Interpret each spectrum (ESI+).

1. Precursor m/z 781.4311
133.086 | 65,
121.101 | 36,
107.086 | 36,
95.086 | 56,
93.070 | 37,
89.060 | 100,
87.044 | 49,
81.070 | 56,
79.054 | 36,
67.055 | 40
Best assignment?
By mass alone: 121.101 C9H13+, 107.086 C8H11+, 95.086 C7H11+, 93.070 C7H9+, 89.060 C4H9O2+, 87.044 C4H7O2+, 81.070 C6H9+, 79.054 C6H7+, 67.055 C5H7+. Possible markers: 89.060 (polyethylene glycol unit). It comes off at 7.4 min.

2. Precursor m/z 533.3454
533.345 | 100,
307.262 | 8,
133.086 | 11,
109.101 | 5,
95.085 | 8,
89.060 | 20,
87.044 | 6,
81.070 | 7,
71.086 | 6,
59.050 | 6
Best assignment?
Tentative composition C29H50NaO7+. Another ion of the same compound would help confirm this. It comes off at 7.4 min.
Assigned peaks: 533.345 precursor | 307.262 C20H35O2+ | 109.101 C8H13+ | 95.085 C7H11+ | 87.044 C4H7O2+ | 81.070 C6H9+ | 71.086 C5H11+ | 59.050 C3H7O+

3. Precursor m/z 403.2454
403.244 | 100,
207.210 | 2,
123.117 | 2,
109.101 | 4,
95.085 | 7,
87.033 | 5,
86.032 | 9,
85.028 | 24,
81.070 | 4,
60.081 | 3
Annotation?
Tentative composition C22H36NaO5+. It comes off at 7.4 min.
Assigned peaks: 403.244 precursor | 207.210 C15H27+ | 123.117 C9H15+ | 109.101 C8H13+ | 95.085 C7H11+ | 85.028 C4H5O2+ | 81.070 C6H9+

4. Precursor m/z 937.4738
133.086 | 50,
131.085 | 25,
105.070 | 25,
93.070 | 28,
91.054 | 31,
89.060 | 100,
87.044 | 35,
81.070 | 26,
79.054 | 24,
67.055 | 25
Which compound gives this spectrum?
By mass alone: 131.085 C10H11+, 105.070 C8H9+, 93.070 C7H9+, 91.054 C7H7+, 89.060 C4H9O2+, 87.044 C4H7O2+, 81.070 C6H9+, 79.054 C6H7+, 67.055 C5H7+. Possible markers: 91.054 (benzyl or tropylium), 89.060 (polyethylene glycol unit). It comes off at 7.4 min.

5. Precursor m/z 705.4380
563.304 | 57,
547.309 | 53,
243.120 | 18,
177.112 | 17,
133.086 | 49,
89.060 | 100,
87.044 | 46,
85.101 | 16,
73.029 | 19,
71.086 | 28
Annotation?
Ion C34H66NaO13+, likely [M+Na]+ of C34H66O13; structure open. It comes off at 7.4 min.
Possible structures for C34H66O13 [M+Na]+ (probability): 0.12 CCCCCCCCC1OOC(CCCCCCCC(=O)OCCOCCOCCOCCOCCOCCOCCOCCO)O1 (in silico) | 0.05 C=CCOCCOCCOCCOCCOCCOCCOCCOCCOCCOCCOCCOC(=O)CCCCCCCC | 0.83 something else
Assigned peaks: 563.304 C25H48NaO12+ | 547.309 C25H48NaO11+ | 243.120 C10H20NaO5+ | 177.112 C8H17O4+ | 89.060 C4H9O2+ | 87.044 C4H7O2+ | 85.101 C6H13+ | 73.029 C3H5O2+ | 71.086 C5H11+

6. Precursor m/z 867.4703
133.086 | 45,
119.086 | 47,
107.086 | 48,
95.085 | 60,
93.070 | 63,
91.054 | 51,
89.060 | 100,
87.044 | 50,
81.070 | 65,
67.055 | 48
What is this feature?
Ion C43H72NaO16+, likely [M+Na]+ of C43H72O16; structure open. Another ion of the same compound would help confirm this. It comes off at 7.4 min.
Assigned peaks: 119.086 C9H11+ | 107.086 C8H11+ | 95.085 C7H11+ | 93.070 C7H9+ | 91.054 C7H7+ | 89.060 C4H9O2+ | 87.044 C4H7O2+ | 81.070 C6H9+ | 67.055 C5H7+

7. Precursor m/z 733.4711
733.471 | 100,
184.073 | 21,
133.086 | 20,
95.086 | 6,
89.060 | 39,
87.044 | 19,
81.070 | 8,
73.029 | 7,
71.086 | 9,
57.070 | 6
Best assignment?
By mass alone: 95.086 C7H11+, 89.060 C4H9O2+, 87.044 C4H7O2+, 81.070 C6H9+, 73.029 C3H5O2+, 71.086 C5H11+, 57.070 C4H9+. Possible markers: 89.060 (polyethylene glycol unit). It comes off at 7.4 min.

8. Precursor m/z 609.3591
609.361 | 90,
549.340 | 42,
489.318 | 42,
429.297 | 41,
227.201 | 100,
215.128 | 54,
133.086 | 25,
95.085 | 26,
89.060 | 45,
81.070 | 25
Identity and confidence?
Losses from the precursor: C2H4O2 to 549.340, C6H12O6 to 429.297. By mass alone: 95.085 C7H11+, 89.060 C4H9O2+, 81.070 C6H9+. Possible markers: 89.060 (polyethylene glycol unit). Candidate ion formulas, none certain: C28H53N2O12+ 0.24. It comes off at 7.4 min.

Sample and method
Sample origin: Homo sapiens
Mass spectrometer: Q Exactive
Study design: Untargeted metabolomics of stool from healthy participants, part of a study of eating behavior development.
Method: C18 RP-UHPLC, Q Exactive, positive mode
Clinical group: healthy
Extract: ethanol-water (9:1)
Material: stool
Title: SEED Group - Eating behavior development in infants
Tags: Metabolomics
